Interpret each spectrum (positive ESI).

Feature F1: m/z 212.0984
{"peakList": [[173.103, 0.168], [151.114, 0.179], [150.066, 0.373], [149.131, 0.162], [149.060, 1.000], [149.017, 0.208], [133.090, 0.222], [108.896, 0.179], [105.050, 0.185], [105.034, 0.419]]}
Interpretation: Unknown. tR 5.6 min.

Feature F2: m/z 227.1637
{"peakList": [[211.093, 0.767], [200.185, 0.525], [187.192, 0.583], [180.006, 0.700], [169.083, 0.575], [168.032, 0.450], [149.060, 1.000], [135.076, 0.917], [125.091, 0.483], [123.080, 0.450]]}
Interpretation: Best ion formula, uncertain: C13H23O3+. The call may need more than this one scan. Some main peaks are unassigned, so the spectrum may be mixed. tR 5.6 min.

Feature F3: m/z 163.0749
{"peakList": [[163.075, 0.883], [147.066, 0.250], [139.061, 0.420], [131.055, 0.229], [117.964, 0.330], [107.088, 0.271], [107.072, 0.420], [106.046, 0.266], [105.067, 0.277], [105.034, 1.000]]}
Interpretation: Best ion formula, uncertain: C10H11O2+. A better scan would help confirm this. tR 6.1 min.

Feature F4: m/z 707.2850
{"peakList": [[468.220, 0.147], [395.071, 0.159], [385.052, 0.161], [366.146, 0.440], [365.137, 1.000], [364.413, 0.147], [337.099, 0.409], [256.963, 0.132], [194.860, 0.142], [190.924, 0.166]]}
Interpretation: Best ion formula, uncertain: C40H44NaO10+. This ion alone may not settle the call. tR 6.1 min.

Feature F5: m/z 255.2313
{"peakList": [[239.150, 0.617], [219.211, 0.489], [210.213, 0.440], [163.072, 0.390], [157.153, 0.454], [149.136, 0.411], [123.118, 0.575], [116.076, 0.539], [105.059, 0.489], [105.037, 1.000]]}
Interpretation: The ion is C16H31O2+. A better scan would help confirm this. Some main peaks are unassigned, so the spectrum may be mixed. tR 6.3 min.

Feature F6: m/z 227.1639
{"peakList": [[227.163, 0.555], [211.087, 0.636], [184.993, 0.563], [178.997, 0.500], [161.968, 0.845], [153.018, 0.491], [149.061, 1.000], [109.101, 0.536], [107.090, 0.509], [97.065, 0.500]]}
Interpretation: Low-mass fragments fit 109.101 C8H13+, 97.065 C6H9O+. tR 6.3 min.

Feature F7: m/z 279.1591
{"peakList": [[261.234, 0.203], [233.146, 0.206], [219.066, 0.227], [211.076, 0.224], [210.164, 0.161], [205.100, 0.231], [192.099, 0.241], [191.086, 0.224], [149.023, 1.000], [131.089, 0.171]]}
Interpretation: Ion C16H23O4+, likely [M+H]+ of C16H22O4; structure open. tR 6.4 min.

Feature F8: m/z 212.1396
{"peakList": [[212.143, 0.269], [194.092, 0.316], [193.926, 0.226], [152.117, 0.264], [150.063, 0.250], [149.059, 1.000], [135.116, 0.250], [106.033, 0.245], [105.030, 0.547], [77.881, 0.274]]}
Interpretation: Mass differences fit C2H4O2 to 152.117. Low-mass fragments fit 152.117 C8H14N3+. tR 6.4 min.

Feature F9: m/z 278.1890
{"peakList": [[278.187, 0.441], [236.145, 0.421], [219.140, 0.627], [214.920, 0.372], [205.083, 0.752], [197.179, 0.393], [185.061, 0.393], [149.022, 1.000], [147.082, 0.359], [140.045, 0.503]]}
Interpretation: Best ion formula, uncertain: C20H24N+. A better scan would help confirm this. Some main peaks are unassigned, so the spectrum may be mixed. tR 6.4 min.

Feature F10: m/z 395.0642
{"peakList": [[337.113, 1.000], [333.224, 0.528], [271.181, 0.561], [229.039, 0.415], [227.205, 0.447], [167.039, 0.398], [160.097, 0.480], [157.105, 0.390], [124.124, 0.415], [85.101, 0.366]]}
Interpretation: Low-mass fragments fit 85.101 C6H13+. tR 6.4 min.

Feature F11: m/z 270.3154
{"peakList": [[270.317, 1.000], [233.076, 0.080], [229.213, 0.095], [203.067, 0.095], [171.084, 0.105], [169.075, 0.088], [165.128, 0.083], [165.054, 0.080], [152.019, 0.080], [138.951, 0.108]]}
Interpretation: Best ion formula, uncertain: C18H40N+. tR 6.6 min.

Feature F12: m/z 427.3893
{"peakList": [[427.392, 0.223, "C25H51N2O3+ (precursor)"], [400.108, 0.103], [325.336, 0.341], [324.326, 1.000, "C21H42NO+"], [322.880, 0.119], [267.156, 0.099], [159.117, 0.146, "C12H15+"], [158.967, 0.096], [114.092, 0.114, "C6H12NO+"], [104.067, 0.099]]}
Interpretation: Best ion formula, uncertain: C25H51N2O3+. tR 6.7 min.
Structure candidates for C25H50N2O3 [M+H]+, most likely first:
  carboxymethyl-dimethyl-[3-(octadecanoylamino)propyl]azanium, CCCCCCCCCCCCCCCCCC(=O)NCCC[N+](C)(C)CC(=O)[O-], p=0.36
  not listed, p=0.64

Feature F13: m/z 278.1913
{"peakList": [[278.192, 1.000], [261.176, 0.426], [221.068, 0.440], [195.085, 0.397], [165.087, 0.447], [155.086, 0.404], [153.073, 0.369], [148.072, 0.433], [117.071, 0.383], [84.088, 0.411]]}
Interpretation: Best ion formula, uncertain: C20H24N+. Some main peaks are unassigned, so the spectrum may be mixed. tR 6.9 min.

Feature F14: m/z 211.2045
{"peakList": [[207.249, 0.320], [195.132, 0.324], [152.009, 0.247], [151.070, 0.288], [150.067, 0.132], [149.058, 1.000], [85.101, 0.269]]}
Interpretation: The ion is C14H27O+. A better scan would help confirm this. Some main peaks are unassigned, so the spectrum may be mixed. tR 7.1 min.

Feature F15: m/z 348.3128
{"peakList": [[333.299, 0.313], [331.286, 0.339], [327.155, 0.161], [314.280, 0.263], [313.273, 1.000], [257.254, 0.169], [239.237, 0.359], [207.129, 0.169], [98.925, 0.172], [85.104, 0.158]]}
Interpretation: Ion C19H42NO4+, likely [M+NH4]+ of C19H38O4; structure open. tR 7.3 min.

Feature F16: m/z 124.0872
{"peakList": [[124.087, 1.000, "C6H10N3+ (precursor)"], [107.059, 0.071, "C6H7N2+"], [105.847, 0.066]]}
Interpretation: Ion C6H10N3+, likely [M+H]+ of C6H9N3; structure open. A better scan would help confirm this. tR 7.5 min.
Structure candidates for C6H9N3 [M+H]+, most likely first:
  benzene-1,2,4-triamine, Nc1ccc(N)c(N)c1, p=0.30
  benzene-1,3,5-triamine, Nc1cc(N)cc(N)c1, p=0.15
  not listed, p=0.55

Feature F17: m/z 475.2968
{"peakList": [[475.296, 0.478, "C28H44O4P+ (precursor)"], [426.760, 0.146], [420.231, 0.190], [419.232, 0.648, "C24H36O4P+"], [364.178, 0.249, "C20H29O4P+•"], [363.170, 0.764, "C20H28O4P+"], [307.109, 0.969, "C16H20O4P+"], [252.054, 0.154, "C12H13O4P+•"], [251.045, 1.000, "C12H12O4P+"], [175.012, 0.149]]}
Interpretation: Best ion formula, uncertain: C28H44O4P+. Class: Organic phosphoric acids and derivatives. tR 7.5 min.
Structure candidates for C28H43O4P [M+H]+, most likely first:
  CC(C)(C)CC(C)(C)c1ccc(OP(=O)(O)Oc2ccc(C(C)(C)CC(C)(C)C)cc2)cc1, p=0.13
  bis(2,4-ditert-butylphenyl) hydrogen phosphate, CC(C)(C)c1ccc(OP(=O)(O)Oc2ccc(C(C)(C)C)cc2C(C)(C)C)c(C(C)(C)C)c1, p=0.04
  not listed, p=0.83

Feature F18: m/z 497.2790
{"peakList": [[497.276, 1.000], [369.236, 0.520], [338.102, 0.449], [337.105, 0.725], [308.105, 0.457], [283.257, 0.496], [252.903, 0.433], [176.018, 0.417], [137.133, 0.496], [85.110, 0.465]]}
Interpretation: Best ion formula, uncertain: C28H43NaO4P+. This ion alone may not settle the call. Some main peaks are unassigned, so the spectrum may be mixed. tR 7.5 min.

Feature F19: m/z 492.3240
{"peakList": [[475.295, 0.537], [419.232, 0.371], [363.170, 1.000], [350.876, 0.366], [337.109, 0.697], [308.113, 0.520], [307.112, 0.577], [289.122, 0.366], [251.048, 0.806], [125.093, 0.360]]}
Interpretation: Best ion formula, uncertain: C28H47NO4P+. The call may need more than this one scan. tR 7.5 min.

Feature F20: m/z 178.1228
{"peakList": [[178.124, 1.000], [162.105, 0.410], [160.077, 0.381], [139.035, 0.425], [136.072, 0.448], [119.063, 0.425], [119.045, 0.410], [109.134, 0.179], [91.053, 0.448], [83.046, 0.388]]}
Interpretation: Best ion formula, uncertain: C11H16NO+. Some main peaks are unassigned, so the spectrum may be mixed. tR 7.6 min.

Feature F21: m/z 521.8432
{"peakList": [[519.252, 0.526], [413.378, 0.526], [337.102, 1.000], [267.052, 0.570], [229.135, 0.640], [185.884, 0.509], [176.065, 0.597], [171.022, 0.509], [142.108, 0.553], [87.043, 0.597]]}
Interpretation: Low-mass fragments fit 142.108 C5H12N5+, 87.043 C4H7O2+. tR 7.6 min.

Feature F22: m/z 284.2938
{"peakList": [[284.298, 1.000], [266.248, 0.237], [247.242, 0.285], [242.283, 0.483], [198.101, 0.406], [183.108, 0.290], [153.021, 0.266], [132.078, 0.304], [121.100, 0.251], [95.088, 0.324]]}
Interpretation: Mass differences fit C2H2O to 242.283. tR 8.0 min.

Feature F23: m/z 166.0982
{"peakList": [[166.097, 1.000, "C8H12N3O+ (precursor)"], [152.025, 0.121], [148.093, 0.150], [146.948, 0.130], [127.078, 0.087], [125.072, 0.126, "C6H9N2O+"], [124.140, 0.098], [124.086, 0.788, "C6H10N3+"], [120.080, 0.106], [112.875, 0.113]]}
Interpretation: Best ion formula, uncertain: C8H12N3O+. The call may need more than this one scan. tR 8.1 min.

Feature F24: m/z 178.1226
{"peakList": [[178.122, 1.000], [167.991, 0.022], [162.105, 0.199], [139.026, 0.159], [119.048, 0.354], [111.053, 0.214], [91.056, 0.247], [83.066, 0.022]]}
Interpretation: The ion is C11H16NO+. A better scan would help confirm this. tR 8.1 min.

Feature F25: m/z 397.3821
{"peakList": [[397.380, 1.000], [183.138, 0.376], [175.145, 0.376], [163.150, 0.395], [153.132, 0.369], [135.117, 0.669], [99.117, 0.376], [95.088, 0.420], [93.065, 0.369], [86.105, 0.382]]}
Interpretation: Low-mass fragments fit 135.117 C10H15+, 99.117 C7H15+. tR 8.5 min.

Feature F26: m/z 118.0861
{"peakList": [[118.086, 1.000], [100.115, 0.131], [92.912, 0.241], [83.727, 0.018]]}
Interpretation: Best ion formula, uncertain: C5H12NO2+. A better scan would help confirm this. tR 8.6 min.

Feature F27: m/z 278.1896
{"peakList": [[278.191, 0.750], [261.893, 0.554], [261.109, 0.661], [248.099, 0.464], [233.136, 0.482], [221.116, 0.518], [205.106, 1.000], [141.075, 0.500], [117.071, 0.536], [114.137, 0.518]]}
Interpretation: Best ion formula, uncertain: C20H24N+. A better scan would help confirm this. Some main peaks are unassigned, so the spectrum may be mixed. tR 8.7 min.

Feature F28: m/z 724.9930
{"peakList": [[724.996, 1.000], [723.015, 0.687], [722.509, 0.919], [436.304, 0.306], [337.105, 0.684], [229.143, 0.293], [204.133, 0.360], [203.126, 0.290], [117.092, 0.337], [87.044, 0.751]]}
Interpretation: Low-mass fragments fit 117.092 C6H13O2+, 87.044 C4H7O2+. tR 8.7 min.

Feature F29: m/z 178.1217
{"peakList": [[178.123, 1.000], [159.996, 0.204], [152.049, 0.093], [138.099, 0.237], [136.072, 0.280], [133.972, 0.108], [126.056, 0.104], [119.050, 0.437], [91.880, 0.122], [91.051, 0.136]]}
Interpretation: Best ion formula, uncertain: C11H16NO+. A better scan would help confirm this. tR 8.8 min.

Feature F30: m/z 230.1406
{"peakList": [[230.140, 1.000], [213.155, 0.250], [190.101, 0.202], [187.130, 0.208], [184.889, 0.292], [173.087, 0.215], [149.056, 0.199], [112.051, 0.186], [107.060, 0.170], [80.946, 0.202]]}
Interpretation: Best ion formula, uncertain: C12H16N5+. The call may need more than this one scan. Some main peaks are unassigned, so the spectrum may be mixed. tR 9.2 min.

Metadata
Organism or sample type: Homo sapiens
MS platform: maXis
Study design: Skin and surface swab metabolomics of surfers sampled, covering body sites and the surfboard. The design compares body site and surfboard across volunteers.
Preparation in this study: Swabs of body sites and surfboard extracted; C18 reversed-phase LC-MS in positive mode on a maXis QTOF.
Material: surfboard surface swab
Method: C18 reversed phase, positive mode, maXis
Data set: Surferbiome Ireland
